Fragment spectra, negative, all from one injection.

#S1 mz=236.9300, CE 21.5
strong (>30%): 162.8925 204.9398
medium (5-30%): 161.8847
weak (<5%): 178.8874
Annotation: Reads as inorganic or metal-containing ion. Elutes at 2156 s.

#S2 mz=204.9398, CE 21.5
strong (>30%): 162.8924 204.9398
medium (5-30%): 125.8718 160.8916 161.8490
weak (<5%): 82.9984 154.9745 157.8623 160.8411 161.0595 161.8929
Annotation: Reads as inorganic or metal-containing ion. Elutes at 2156 s.

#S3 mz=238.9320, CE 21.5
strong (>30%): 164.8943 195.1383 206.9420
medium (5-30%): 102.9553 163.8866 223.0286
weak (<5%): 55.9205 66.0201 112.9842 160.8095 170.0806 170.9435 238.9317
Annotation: Reads as inorganic or metal-containing ion. Elutes at 2156 s.

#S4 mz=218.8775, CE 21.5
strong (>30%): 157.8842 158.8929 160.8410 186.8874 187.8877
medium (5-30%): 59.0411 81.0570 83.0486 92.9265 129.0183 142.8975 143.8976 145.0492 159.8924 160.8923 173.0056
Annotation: Reads as inorganic or metal-containing ion. Elutes at 2156 s.

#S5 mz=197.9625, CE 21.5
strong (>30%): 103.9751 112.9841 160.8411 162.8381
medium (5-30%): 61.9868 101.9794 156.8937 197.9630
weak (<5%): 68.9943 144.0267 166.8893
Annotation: Reads as inorganic or metal-containing ion. The spectrum may be mixed. Elutes at 2157 s.

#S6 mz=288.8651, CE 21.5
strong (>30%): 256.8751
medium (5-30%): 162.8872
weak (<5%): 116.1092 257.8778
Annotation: Reads as inorganic or metal-containing ion. A better scan would help confirm this. Elutes at 2158 s.

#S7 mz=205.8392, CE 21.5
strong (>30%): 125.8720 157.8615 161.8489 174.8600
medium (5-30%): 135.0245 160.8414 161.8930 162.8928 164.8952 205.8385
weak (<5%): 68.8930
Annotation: Reads as inorganic or metal-containing ion. Elutes at 2158 s.

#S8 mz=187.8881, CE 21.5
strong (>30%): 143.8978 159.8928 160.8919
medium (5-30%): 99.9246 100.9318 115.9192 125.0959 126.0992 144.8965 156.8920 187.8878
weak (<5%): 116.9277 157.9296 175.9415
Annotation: Reads as inorganic or metal-containing ion. Elutes at 2160 s.

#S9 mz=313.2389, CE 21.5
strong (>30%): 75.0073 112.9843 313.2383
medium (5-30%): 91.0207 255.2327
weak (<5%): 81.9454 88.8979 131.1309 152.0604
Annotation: Likely formula C18H34O4 ([M-H]-, ion C18H33O4-). Some main peaks are unassigned, so the spectrum may be mixed. Elutes at 2160 s.

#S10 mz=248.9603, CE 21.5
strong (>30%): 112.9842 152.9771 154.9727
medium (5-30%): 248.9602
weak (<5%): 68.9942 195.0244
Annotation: Reads as inorganic or metal-containing ion. Elutes at 2160 s.

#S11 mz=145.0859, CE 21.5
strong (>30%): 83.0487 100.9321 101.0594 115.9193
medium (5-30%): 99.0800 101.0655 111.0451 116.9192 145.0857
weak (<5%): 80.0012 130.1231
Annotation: No confident match or formula. The spectrum may be mixed. Elutes at 2161 s.

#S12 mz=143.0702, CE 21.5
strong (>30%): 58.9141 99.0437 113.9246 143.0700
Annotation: Reads as inorganic or metal-containing ion. A better scan would help confirm this. The spectrum may be mixed. Elutes at 2162 s.

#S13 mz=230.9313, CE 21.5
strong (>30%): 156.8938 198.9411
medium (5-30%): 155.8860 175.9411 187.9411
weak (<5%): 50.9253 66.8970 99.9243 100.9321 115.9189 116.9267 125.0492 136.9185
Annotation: Reads as inorganic or metal-containing ion. Elutes at 2162 s.

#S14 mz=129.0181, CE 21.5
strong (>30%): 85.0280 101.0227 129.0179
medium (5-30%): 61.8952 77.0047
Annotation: Reads as inorganic or metal-containing ion. A better scan would help confirm this. The spectrum may be mixed. Elutes at 2163 s.

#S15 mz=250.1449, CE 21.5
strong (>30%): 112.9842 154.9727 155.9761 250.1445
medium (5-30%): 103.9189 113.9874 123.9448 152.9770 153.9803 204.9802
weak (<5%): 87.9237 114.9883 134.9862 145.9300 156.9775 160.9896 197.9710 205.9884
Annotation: Reads as inorganic or metal-containing ion. The spectrum may be mixed. Elutes at 2163 s.

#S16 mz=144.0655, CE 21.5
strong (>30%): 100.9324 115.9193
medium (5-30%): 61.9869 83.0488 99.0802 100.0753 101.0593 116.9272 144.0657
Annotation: Reads as inorganic or metal-containing ion. Elutes at 2163 s.

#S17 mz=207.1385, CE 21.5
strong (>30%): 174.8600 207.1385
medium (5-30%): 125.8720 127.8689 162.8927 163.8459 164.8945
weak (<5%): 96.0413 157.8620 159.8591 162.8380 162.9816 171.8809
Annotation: Ion formula C13H19O2-; adduct and structure open. May be an in-source fragment. The spectrum may be mixed. Elutes at 2164 s.

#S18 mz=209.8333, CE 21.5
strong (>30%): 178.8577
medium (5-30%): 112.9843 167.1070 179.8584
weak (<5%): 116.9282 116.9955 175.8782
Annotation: Reads as inorganic or metal-containing ion. The spectrum may be mixed. Elutes at 2164 s.

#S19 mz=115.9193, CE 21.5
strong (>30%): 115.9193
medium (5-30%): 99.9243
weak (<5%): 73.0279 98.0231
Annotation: Reads as inorganic or metal-containing ion. Elutes at 2165 s.

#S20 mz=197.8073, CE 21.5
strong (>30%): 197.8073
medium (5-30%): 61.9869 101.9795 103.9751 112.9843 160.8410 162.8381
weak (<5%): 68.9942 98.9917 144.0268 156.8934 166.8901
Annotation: Reads as inorganic or metal-containing ion. Elutes at 2165 s.

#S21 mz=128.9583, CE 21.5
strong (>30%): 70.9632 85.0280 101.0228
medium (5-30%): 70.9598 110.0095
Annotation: Reads as inorganic or metal-containing ion. A better scan would help confirm this. The spectrum may be mixed. Elutes at 2166 s.

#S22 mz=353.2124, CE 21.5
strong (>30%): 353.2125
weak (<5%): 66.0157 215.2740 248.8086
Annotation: Best ion formula, uncertain: C23H29O3-. A better scan would help confirm this. Elutes at 2166 s.

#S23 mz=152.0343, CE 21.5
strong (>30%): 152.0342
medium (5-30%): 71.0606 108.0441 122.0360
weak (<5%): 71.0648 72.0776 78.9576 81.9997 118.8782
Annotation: Neutral losses: CO2 to 108.0441, SO3 to 72.0776. Elutes at 2166 s.

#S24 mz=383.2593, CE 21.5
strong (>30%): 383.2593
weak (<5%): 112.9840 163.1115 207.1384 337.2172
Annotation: Likely formula C25H36O3 ([M-H]-, ion C25H35O3-). Elutes at 2167 s.

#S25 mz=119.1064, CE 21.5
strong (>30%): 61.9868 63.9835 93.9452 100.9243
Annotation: Reads as inorganic or metal-containing ion. A better scan would help confirm this. The spectrum may be mixed. Elutes at 2168 s.

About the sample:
Species: Solanum lycopersicum
Acquired on: Thermo Q Exactive Plus Orbitrap
Preparation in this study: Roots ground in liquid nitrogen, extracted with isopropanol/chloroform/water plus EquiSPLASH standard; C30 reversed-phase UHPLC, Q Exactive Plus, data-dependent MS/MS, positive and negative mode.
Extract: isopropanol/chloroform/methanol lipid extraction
Material: roots
Treatment: hypoxia (48 h waterlogging)
Strain: Moneymaker
Method: C30 reversed phase, negative mode
Data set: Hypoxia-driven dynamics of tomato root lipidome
